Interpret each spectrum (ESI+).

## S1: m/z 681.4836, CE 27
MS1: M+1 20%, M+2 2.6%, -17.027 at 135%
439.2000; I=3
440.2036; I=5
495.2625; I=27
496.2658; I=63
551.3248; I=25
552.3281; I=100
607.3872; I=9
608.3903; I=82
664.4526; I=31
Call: Losses from the precursor: NH3 to 664.4526. Best ion formula, uncertain: C42H67NO4P+. What was isolated is the M+1 isotope of that ion. Retention 12.3 min.

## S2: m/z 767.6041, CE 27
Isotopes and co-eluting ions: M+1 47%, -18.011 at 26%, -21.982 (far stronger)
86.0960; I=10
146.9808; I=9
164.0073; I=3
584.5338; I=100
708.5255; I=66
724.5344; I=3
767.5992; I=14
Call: Losses from the precursor: C3H9N to 708.5255. C42H85N2NaO6P+; most likely C42H85N2O6P as [M+Na]+. No structure assigned. A better scan would help confirm this. Confidence 0.91. Retention 12.4 min.

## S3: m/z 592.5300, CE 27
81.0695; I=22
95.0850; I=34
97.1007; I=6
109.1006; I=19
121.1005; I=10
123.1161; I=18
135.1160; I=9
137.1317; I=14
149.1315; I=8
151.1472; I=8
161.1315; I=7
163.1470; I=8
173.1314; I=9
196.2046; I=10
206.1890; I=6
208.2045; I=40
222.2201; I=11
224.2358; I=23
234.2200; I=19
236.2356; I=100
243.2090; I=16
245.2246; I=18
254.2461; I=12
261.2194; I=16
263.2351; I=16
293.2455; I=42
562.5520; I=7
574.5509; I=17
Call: Main product ions: 293.2455 C19H33O2+, 236.2356 C16H30N+, 208.2045 C14H26N+, 95.0850 C7H11+. Best ion formula, uncertain: C37H70NO4+. Confidence 0.60. The spectrum may be mixed. Retention 12.4 min.

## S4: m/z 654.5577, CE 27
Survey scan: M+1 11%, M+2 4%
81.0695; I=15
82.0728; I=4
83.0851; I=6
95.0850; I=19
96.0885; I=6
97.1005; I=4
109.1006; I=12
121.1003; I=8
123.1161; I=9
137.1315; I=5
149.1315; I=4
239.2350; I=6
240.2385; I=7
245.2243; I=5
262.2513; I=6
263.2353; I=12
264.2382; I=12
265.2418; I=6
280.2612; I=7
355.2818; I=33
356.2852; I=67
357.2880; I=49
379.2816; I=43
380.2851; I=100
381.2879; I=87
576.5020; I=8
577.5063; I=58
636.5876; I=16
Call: The ion is C39H74NO6+. What was isolated is the M+2 isotope of that ion. Retention 12.4 min.

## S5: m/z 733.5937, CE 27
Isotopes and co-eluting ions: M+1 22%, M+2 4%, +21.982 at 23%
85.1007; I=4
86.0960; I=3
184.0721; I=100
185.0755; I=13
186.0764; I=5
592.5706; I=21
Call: Losses from the precursor: C2H8NO4P to 592.5706. The ion is C41H83NO7P+. Likely class: Glycerophospholipids. What was isolated is the M+1 isotope of that ion. Confidence 0.95. Retention 12.5 min.

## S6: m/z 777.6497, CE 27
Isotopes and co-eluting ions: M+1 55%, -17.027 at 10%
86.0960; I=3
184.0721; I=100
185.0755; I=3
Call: Likely the lipid PC O-35:1 (C43H86NO7P, [M+NH4]+). Confidence 0.72. Retention 12.5 min.

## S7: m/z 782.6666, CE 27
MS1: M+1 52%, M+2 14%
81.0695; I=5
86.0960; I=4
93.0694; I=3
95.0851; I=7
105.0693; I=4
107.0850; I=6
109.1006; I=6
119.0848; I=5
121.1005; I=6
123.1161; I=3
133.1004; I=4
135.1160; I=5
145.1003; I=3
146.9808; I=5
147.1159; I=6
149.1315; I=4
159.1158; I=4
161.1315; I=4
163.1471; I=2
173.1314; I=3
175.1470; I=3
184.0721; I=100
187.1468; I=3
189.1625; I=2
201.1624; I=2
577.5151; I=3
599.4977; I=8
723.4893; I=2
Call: Small ions: 147.1159 C11H15+, 121.1005 C9H13+, 119.0848 C9H11+, 109.1006 C8H13+, 107.0850 C8H11+, 95.0851 C7H11+. No confident formula. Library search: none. Retention 12.6 min.

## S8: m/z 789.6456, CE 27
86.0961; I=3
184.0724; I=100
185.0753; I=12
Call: Best ion formula, uncertain: C44H90N2O7P+. Confidence 0.78. The spectrum may be mixed. Retention 12.7 min.

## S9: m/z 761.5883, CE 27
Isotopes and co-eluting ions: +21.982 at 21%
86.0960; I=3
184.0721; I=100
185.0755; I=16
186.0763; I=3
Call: Likely the lipid PC 34:1 (C42H82NO8P, [M+H]+). What was isolated is the M+1 isotope of that ion. Confidence 0.87. Retention 12.7 min.

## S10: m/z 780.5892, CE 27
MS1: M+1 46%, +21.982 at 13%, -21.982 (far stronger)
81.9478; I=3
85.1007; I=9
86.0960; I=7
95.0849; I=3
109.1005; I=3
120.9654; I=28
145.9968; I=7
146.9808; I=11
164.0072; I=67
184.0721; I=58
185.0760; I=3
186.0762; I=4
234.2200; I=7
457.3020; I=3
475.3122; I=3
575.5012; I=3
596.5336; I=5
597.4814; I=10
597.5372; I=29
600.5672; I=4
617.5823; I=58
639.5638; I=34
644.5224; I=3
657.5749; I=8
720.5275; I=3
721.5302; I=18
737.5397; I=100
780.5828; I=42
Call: Losses from the precursor: C2H8NO4P to 639.5638. Peaks explained: 737.5397 C43H78O7P+, 617.5823 C41H77O3+. Best ion formula, uncertain: C45H83NO7P+. Confidence 0.67. Retention 12.7 min.

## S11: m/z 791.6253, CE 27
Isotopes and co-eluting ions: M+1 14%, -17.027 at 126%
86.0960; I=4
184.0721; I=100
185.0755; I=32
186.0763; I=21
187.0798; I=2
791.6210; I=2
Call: Best ion formula, uncertain: C43H88N2O8P+. Another ion of the same compound would help confirm this. Confidence 0.61. Retention 12.7 min.

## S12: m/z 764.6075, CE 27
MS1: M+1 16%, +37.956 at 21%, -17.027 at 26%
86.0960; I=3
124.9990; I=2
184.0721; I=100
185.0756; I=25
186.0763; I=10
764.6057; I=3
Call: [M+H]+ of PC 34:0, C42H84NO8P. What was isolated is the M+2 isotope of that ion. Confidence 0.92. Retention 12.8 min.

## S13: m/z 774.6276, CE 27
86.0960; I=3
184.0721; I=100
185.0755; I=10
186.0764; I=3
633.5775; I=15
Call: Likely the lipid PC O-36:2 (C44H86NO7P, [M+H]+). What was isolated is the M+2 isotope of that ion. Confidence 0.86. The spectrum may be mixed. Retention 12.8 min.

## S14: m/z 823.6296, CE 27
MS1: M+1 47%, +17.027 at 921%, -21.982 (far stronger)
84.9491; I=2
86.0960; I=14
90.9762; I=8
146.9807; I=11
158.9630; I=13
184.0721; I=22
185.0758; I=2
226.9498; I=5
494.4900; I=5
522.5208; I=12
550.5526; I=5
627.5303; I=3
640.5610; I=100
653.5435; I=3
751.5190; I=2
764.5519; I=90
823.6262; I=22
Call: Losses from the precursor: C3H9N to 764.5519. Main product ions: 764.5519 C42H80NNaO7P+, 522.5208 C34H68NO2+, 86.0960 C5H12N+. Tentatively the lipid SM 40:2;O3 (C45H89N2O7P, [M+Na]+). Confidence 0.66. Retention 12.9 min.

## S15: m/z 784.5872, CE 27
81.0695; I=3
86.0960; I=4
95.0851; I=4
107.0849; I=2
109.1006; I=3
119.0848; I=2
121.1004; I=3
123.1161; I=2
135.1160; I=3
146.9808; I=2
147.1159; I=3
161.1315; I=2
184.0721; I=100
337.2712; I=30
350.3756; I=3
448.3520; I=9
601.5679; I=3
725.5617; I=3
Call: Main product ions: 337.2712 C21H37O3+, 184.0721 C5H15NO4P+. Likely the lipid PC 36:3 (C44H82NO8P, [M+H]+). Confidence 0.84. The spectrum may be mixed. Retention 13.1 min.

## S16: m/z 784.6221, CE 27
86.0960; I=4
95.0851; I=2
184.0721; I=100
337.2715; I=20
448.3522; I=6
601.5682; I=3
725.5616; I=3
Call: C45H87NO7P+; most likely C45H86NO7P as [M+H]+. No structure assigned. Likely class: Glycerophospholipids. Confidence 0.89. The spectrum may be mixed. Retention 13.1 min.

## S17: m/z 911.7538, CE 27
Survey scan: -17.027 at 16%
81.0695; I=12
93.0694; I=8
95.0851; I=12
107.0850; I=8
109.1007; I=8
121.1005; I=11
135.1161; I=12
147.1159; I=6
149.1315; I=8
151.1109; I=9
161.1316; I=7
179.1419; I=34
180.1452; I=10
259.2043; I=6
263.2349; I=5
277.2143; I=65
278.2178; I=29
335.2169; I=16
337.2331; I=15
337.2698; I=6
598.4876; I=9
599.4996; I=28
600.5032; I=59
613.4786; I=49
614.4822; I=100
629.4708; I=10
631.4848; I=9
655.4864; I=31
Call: The ion is C57H100NO7+. Likely class: Glycerolipids. What was isolated is the M+1 isotope of that ion. Confidence 0.93. Retention 13.2 min.

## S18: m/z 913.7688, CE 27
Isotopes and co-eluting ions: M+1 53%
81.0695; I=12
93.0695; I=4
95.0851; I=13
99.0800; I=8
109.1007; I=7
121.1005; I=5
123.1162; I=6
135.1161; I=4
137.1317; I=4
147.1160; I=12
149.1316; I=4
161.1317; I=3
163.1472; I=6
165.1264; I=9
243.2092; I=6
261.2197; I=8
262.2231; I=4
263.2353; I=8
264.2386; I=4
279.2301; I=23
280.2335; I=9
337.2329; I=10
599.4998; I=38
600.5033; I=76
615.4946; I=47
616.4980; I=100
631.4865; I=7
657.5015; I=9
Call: Best ion formula, uncertain: C57H102NO7+. What was isolated is the M+1 isotope of that ion. Retention 13.3 min.

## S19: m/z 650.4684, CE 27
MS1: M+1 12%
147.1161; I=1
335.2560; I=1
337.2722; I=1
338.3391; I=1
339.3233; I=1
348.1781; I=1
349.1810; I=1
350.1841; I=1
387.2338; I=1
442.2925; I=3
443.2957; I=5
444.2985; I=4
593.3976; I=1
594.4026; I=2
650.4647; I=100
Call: Losses from the precursor: C4H8 to 594.4026. Small ions: 147.1161 C11H15+. No confident formula. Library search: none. Retention 13.3 min.

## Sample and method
Source: Helicoverpa armigera
Instrument: Thermo Fusion Tribrid Orbitrap
Material: whole larvae
Medium: artificial diet
Time: late response (48 h)
Method: positive mode
Treatment: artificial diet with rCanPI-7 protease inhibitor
This injection: chromatography: Reversed phase; ACQUITY UPLC HSS T3 (100 x 2.1mm,1.8um)
Data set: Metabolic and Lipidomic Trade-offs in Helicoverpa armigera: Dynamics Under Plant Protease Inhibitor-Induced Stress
